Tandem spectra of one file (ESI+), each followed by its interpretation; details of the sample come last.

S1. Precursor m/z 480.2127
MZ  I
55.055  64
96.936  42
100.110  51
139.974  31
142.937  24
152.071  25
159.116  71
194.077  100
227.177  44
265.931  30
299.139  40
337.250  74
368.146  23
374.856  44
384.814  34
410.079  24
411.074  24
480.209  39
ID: Low-mass fragments fit 159.116 C12H15+, 55.055 C4H7+. RT 573 s.

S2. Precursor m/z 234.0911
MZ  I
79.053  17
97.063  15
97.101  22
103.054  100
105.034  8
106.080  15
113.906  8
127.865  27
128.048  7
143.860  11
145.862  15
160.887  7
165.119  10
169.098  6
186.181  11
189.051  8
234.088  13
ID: Best ion formula, uncertain: C16H12NO+. RT 575 s.

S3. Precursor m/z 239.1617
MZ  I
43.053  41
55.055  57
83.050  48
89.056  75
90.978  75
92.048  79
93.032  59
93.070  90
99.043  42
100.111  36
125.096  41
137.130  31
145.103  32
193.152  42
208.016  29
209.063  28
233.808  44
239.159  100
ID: No confident match or formula. RT 576 s.

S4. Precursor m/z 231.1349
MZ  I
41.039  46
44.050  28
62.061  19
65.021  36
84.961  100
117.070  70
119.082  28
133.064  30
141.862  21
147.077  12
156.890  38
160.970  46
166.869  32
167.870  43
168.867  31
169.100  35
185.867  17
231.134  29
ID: Composition C13H20NaO2+; not identified further. This ion alone may not settle the call. Some main peaks are unassigned, so the spectrum may be mixed. RT 577 s.

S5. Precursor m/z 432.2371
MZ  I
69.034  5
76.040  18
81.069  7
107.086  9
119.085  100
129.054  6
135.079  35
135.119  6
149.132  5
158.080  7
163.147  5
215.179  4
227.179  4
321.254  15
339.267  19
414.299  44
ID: Low-mass fragments fit 119.085 C9H11+, 107.086 C8H11+, 81.069 C6H9+, 76.040 C2H6NO2+, 69.034 C4H5O+. RT 580 s.

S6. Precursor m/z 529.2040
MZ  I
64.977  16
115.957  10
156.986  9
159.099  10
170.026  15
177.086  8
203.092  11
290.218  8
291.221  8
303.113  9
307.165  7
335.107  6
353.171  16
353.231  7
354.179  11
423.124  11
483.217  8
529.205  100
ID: Best ion formula, uncertain: C26H34NaO10+. This ion alone may not settle the call. RT 581 s.

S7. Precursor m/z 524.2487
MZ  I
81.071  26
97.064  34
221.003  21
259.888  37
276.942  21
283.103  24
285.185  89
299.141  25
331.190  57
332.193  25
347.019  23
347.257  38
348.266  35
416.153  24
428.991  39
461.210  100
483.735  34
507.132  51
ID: Best ion formula, uncertain: C26H38NO10+. RT 582 s.

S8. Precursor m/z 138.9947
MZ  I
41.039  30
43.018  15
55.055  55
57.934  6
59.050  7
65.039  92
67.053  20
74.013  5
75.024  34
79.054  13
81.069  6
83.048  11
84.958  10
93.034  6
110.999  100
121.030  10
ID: Best ion formula, uncertain: C7H4ClO+. May be an in-source fragment. Some main peaks are unassigned, so the spectrum may be mixed. RT 584 s.

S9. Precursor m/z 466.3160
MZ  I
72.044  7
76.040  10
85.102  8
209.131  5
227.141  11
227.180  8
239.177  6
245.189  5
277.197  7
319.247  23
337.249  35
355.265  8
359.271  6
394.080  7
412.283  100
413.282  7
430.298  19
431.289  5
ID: Tentatively glycocholic acid, CC(CCC(=O)NCC(=O)O)C1CCC2C3C(O)CC4CC(O)CCC4(C)C3CC(O)C12C or a related isomer (C26H43NO6, [M+H]+). The call may need more than this one scan. RT 587 s.
Peak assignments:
72.044 C3H6NO+
76.040 C2H6NO2+
85.102 C6H13+
245.189 C17H25O+
319.247 C17H35O5+
412.283 C26H38NO3+

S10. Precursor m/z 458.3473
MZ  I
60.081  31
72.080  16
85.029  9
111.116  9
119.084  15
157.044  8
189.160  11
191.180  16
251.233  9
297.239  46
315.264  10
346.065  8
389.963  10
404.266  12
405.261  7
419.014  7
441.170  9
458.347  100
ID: Best ion formula, uncertain: C25H48NO6+. RT 588 s.

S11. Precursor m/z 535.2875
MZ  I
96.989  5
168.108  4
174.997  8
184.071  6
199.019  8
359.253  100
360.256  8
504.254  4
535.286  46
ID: Best ion formula, uncertain: C27H44NaO9+. RT 590 s.
Peak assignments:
96.989 C2H2NaO3+
359.253 C21H36NaO3+
535.286 precursor

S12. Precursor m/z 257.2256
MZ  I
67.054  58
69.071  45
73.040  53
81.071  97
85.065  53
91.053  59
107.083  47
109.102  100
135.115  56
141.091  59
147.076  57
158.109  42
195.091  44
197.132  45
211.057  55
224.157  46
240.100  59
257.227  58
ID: Low-mass fragments fit 67.054 C5H7+. RT 591 s.

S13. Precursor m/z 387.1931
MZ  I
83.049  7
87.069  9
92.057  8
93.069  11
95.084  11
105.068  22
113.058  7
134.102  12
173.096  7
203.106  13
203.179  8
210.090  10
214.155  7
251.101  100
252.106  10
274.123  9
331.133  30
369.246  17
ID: Low-mass fragments fit 93.069 C7H9+, 83.049 C5H7O+. RT 592 s.

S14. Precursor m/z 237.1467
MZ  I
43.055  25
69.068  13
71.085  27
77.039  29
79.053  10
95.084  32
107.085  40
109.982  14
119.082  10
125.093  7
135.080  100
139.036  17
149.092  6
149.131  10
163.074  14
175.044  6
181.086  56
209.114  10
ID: Neutral losses: C2H4 to 209.114. Low-mass fragments fit 149.131 C11H17+, 135.080 C9H11O+, 107.085 C8H11+, 71.085 C5H11+, 43.055 C3H7+. RT 594 s.

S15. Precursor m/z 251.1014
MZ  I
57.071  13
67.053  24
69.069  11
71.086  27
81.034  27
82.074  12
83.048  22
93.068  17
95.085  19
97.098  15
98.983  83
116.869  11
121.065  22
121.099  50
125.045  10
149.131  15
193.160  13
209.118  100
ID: Low-mass fragments fit 121.065 C8H9O+, 95.085 C7H11+, 81.034 C5H5O+, 71.086 C5H11+, 67.053 C5H7+. RT 595 s.

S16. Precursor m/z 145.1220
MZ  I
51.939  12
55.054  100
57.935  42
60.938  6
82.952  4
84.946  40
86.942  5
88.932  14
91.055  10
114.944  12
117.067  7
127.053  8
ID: Composition C8H17O2+; not identified further. Some main peaks are unassigned, so the spectrum may be mixed. RT 596 s.

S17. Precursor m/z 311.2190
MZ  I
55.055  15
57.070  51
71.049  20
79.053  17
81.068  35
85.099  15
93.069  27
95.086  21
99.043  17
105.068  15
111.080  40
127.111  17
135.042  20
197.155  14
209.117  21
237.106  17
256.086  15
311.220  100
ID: Best ion formula, uncertain: C16H32NaO4+. This ion alone may not settle the call. RT 596 s.

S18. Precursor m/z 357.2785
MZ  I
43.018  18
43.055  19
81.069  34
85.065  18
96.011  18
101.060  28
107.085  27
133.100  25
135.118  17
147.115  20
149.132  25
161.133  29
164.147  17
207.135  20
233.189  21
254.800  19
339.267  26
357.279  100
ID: Composition C24H37O2+; not identified further. RT 597 s.

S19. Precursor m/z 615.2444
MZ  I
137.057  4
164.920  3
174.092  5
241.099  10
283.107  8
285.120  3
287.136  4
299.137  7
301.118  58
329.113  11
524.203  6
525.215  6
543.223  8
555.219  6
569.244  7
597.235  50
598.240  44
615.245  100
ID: Likely formula C33H34N4O8 ([M+H]+, ion C33H35N4O8+). RT 598 s.
Peak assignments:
174.092 C11H12NO+
283.107 C16H15N2O3+
299.137 C14H21NO6+•
301.118 C16H17N2O4+
329.113 C17H17N2O5+
524.203 C27H30N3O8+
525.215 C32H31NO6+•
543.223 C30H31N4O6+
597.235 C33H33N4O7+
598.240 C33H34N4O7+•
615.245 precursor

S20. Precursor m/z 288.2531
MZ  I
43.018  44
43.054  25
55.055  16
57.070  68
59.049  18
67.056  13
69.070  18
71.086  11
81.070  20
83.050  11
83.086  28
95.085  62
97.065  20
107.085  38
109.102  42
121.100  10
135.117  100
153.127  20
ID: Likely formula C16H30O3 ([M+NH4]+, ion C16H34NO3+). RT 599 s.
Chance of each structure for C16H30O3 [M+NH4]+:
7-(2-hydroxyethoxy)-2,4,7,9-tetramethyldec-5-yn-4-ol, CC(C)CC(C)(O)C#CC(C)(CC(C)C)OCCO 0.18
none of these 0.82
Peak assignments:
43.018 C2H3O+
43.054 C3H7+
55.055 C4H7+
57.070 C4H9+
59.049 C3H7O+
69.070 C5H9+
71.086 C5H11+
81.070 C6H9+
83.086 C6H11+
95.085 C7H11+
97.065 C6H9O+
107.085 C8H11+
109.102 C8H13+
135.117 C10H15+
153.127 C10H17O+

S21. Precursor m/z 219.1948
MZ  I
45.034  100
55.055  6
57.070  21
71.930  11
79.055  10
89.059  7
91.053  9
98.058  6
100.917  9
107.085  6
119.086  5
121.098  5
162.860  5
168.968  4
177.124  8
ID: Likely formula C12H26O3 ([M+H]+, ion C12H27O3+). This ion alone may not settle the call. RT 602 s.
Peak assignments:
45.034 C2H5O+
57.070 C4H9+
79.055 C6H7+
107.085 C8H11+

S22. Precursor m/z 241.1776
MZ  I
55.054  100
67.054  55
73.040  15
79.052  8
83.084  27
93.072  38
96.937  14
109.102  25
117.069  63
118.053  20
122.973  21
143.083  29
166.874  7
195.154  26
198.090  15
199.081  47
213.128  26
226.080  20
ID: Likely formula C12H26O3 ([M+Na]+, ion C12H26NaO3+). RT 602 s.

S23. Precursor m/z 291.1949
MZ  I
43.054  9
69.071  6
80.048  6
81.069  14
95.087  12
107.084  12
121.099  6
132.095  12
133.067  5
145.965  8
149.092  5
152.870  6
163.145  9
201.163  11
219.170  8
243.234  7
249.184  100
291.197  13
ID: Likely formula C18H26O3 ([M+H]+, ion C18H27O3+). RT 606 s.
Chance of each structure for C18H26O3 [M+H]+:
Inocoterone acetate, CCC1=C2CCC3(C)C(OC(C)=O)CCC3C2CCC1=O 0.47
CCCC1=C2CCC3C(OC(C)=O)CCC3C2CCC1=O 0.08
COc1cc(C)c(OC(C)=O)c2c1C(C)CCC2C(C)C 0.04
none of these 0.41
Peak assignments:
43.054 C3H7+
69.071 C5H9+
81.069 C6H9+
201.163 C15H21+
249.184 C16H25O2+
291.197 precursor

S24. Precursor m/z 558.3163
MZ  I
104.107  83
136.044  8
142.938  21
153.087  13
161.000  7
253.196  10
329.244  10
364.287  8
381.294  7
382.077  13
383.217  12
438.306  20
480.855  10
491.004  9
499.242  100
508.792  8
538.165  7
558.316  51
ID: A weak lead: PC 18:1, C26H50NO8P, [M+Na]+. RT 608 s.
Peak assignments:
104.107 C5H14NO+
253.196 C19H25+
329.244 C20H34NaO2+
383.217 C17H36O7P+
499.242 C23H41NaO8P+
558.316 precursor

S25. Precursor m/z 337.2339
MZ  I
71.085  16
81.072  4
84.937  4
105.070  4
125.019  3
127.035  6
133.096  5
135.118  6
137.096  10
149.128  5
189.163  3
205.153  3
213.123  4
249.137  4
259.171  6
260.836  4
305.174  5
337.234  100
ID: Best ion formula, uncertain: C18H34NaO4+. The call may need more than this one scan. RT 609 s.

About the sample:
Organism or sample type: Homo sapiens
MS platform: 6545 Q-TOF LC/MS
Study design: The study tests how chromatographic conditions affect compound identification in untargeted metabolomics of human samples. HILIC and reversed-phase LC were compared while varying injection volume, sample dilution, gradient length and iterative acquisition.
Run details: method: reversed-phase LC; dose: 5 uL injection
Data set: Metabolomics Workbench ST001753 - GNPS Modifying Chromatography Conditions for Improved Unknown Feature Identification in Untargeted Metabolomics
Keywords: GNPS
